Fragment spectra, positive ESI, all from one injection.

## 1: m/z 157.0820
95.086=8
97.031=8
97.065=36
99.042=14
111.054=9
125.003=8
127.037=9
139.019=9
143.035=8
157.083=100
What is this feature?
Formula: undetermined. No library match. Elutes at 0.6 min.

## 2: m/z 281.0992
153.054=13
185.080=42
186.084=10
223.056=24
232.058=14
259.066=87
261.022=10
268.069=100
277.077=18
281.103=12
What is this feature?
Formula: undetermined. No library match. Elutes at 1.9 min.

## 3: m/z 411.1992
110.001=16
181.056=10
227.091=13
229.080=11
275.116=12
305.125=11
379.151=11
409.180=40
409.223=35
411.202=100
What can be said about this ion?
Formula: undetermined. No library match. Elutes at 2.7 min.

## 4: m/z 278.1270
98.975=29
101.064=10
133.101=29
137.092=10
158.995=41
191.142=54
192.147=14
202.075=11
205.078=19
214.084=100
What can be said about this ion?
Small ions: 133.101 C10H13+. Formula: undetermined. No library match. Elutes at 2.8 min.

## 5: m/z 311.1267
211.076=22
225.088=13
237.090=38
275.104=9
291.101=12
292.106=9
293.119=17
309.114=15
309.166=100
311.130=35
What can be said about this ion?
Best ion formula, uncertain: C19H19O4+. This scan alone may not settle the call. Elutes at 2.9 min.

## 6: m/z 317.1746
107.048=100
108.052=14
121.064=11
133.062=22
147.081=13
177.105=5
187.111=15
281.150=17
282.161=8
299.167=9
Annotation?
Likely formula C19H24O4 ([M+H]+, ion C19H25O4+). Elutes at 3.0 min.
Assigned peaks: 107.048: C7H7O+ | 121.064: C8H9O+ (C11H16O3 lost) | 147.081: C10H11O+ (C9H14O3 lost) | 187.111: C13H15O+ (C6H10O3 lost)

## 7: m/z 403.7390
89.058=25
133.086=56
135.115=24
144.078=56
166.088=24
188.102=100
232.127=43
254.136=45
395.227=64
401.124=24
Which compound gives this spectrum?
Small ions: 133.086 C6H13O3+. Commonly read as 133.086 (polyethylene glycol unit), though other structures fit. Formula: undetermined. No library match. Elutes at 3.1 min.

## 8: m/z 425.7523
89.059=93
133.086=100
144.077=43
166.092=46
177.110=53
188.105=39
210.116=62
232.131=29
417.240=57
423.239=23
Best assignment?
Small ions: 144.077 C5H10N3O2+, 133.086 C6H13O3+, 89.059 C4H9O2+. Commonly read as 133.086 (polyethylene glycol unit), 89.059 (polyethylene glycol unit), though other structures fit. Formula: undetermined. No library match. Elutes at 3.1 min.

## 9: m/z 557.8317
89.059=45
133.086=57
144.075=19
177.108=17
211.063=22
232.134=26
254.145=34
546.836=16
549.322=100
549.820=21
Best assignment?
Small ions: 133.086 C6H13O3+, 89.059 C4H9O2+. Commonly read as 133.086 (polyethylene glycol unit), 89.059 (polyethylene glycol unit), though other structures fit. Formula: undetermined. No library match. Elutes at 3.4 min.

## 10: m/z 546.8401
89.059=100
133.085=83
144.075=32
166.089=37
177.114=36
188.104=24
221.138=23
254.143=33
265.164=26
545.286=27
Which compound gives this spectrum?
Small ions: 89.059 C4H9O2+. Commonly read as 89.059 (polyethylene glycol unit), though other structures fit. Formula: undetermined. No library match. Elutes at 3.4 min.

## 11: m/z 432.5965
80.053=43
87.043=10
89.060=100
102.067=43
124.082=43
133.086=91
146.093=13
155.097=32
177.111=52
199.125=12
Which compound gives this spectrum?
Small ions: 133.086 C6H13O3+, 89.060 C4H9O2+, 87.043 C4H7O2+. Commonly read as 133.086 (polyethylene glycol unit), 89.060 (polyethylene glycol unit), though other structures fit. Formula: undetermined. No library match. Elutes at 3.5 min.

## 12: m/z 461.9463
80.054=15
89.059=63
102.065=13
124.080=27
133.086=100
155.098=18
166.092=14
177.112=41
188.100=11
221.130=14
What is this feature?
Small ions: 133.086 C6H13O3+, 89.059 C4H9O2+. Commonly read as 133.086 (polyethylene glycol unit), 89.059 (polyethylene glycol unit), though other structures fit. Formula: undetermined. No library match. Elutes at 3.6 min.

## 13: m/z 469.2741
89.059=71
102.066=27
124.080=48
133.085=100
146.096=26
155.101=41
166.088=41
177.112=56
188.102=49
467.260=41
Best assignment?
Small ions: 146.096 C10H12N+, 102.066 C3H8N3O+, 89.059 C4H9O2+. Commonly read as 89.059 (polyethylene glycol unit), though other structures fit. Formula: undetermined. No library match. Elutes at 3.6 min.

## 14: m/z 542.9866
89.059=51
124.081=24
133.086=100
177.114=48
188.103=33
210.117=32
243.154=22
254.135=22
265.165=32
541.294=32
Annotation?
Small ions: 133.086 C6H13O3+, 89.059 C4H9O2+. Commonly read as 133.086 (polyethylene glycol unit), 89.059 (polyethylene glycol unit), though other structures fit. Formula: undetermined. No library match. Elutes at 3.7 min.

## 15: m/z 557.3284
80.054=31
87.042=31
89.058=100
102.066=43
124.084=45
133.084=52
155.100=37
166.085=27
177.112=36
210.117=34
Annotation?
Small ions: 102.066 C3H8N3O+. Formula: undetermined. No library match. Elutes at 3.7 min.

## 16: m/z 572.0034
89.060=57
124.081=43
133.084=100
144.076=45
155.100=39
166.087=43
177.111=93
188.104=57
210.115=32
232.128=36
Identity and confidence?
Small ions: 144.076 C5H10N3O2+, 89.060 C4H9O2+. Commonly read as 89.060 (polyethylene glycol unit), though other structures fit. Formula: undetermined. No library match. Elutes at 3.8 min.

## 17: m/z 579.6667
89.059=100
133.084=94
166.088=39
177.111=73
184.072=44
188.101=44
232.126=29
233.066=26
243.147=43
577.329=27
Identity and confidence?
Small ions: 89.059 C4H9O2+. Commonly read as 89.059 (polyethylene glycol unit), though other structures fit. Formula: undetermined. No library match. Elutes at 3.8 min.

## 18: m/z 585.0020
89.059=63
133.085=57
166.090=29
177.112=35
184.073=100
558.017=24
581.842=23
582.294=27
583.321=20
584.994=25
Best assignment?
Small ions: 89.059 C4H9O2+. Commonly read as 89.059 (polyethylene glycol unit), though other structures fit. Formula: undetermined. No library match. Elutes at 3.8 min.

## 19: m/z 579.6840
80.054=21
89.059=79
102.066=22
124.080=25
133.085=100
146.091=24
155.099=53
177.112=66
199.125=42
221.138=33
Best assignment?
Small ions: 146.091 C5H12N3O2+, 102.066 C3H8N3O+, 89.059 C4H9O2+. Commonly read as 89.059 (polyethylene glycol unit), though other structures fit. Formula: undetermined. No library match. Elutes at 3.8 min.

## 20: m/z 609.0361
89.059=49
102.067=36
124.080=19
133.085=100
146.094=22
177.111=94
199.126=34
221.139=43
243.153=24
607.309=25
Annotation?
Small ions: 89.059 C4H9O2+. Commonly read as 89.059 (polyethylene glycol unit), though other structures fit. Formula: undetermined. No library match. Elutes at 3.8 min.

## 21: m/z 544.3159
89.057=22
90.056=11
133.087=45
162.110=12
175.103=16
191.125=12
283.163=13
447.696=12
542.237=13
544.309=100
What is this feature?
Formula: undetermined. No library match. Elutes at 3.8 min.

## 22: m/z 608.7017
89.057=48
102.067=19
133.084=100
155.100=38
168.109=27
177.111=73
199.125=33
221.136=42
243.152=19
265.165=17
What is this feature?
Formula: undetermined. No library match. Elutes at 3.8 min.

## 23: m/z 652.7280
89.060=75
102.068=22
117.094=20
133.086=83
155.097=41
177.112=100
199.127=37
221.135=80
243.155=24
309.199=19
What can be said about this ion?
Small ions: 133.086 C6H13O3+. Commonly read as 133.086 (polyethylene glycol unit), though other structures fit. Formula: undetermined. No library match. Elutes at 3.9 min.

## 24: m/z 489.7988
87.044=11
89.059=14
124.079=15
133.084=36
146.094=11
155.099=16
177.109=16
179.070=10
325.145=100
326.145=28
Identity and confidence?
Small ions: 89.059 C4H9O2+, 87.044 C4H7O2+. Formula: undetermined. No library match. Elutes at 3.9 min.

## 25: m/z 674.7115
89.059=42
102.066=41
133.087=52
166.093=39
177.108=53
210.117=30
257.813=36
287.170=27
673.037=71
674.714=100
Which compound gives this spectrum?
Small ions: 102.066 C3H8N3O+, 89.059 C4H9O2+. Commonly read as 89.059 (polyethylene glycol unit), though other structures fit. Formula: undetermined. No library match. Elutes at 3.9 min.

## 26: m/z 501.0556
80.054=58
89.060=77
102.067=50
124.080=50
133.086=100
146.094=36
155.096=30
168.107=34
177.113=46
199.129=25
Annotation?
Small ions: 133.086 C6H13O3+, 89.060 C4H9O2+. Commonly read as 133.086 (polyethylene glycol unit), 89.060 (polyethylene glycol unit), though other structures fit. Formula: undetermined. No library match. Elutes at 3.9 min.

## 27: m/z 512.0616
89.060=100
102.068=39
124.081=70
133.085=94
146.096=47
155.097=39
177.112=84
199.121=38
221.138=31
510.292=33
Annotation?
Small ions: 146.096 C10H12N+, 89.060 C4H9O2+. Commonly read as 89.060 (polyethylene glycol unit), though other structures fit. Formula: undetermined. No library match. Elutes at 3.9 min.

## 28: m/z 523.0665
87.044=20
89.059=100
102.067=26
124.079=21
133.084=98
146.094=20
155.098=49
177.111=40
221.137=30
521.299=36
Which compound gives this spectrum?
Small ions: 87.044 C4H7O2+. Formula: undetermined. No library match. Elutes at 3.9 min.

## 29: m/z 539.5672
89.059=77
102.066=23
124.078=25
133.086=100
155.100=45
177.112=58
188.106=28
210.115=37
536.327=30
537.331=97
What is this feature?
Small ions: 133.086 C6H13O3+, 102.066 C3H8N3O+, 89.059 C4H9O2+. Commonly read as 133.086 (polyethylene glycol unit), 89.059 (polyethylene glycol unit), though other structures fit. Formula: undetermined. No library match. Elutes at 3.9 min.

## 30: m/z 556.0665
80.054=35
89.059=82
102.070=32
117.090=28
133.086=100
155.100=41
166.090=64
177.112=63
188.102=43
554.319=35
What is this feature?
Small ions: 133.086 C6H13O3+, 89.059 C4H9O2+. Commonly read as 133.086 (polyethylene glycol unit), 89.059 (polyethylene glycol unit), though other structures fit. Formula: undetermined. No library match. Elutes at 3.9 min.
